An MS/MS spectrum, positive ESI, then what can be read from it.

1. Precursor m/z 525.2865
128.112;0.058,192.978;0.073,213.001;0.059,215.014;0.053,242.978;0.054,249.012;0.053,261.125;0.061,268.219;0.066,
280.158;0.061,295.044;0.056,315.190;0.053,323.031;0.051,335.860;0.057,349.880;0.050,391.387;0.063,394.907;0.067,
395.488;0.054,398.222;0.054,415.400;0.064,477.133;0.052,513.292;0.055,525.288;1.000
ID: Ion formula probably C22H46NaO12+. Another ion of the same compound would help confirm this. Elutes at 3.2 min.

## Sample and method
Source: Homo sapiens
MS platform: maXis
Clinical group: healthy
Method: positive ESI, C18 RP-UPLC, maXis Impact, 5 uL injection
Material: breast milk
Extract: methanol-water (4:1)
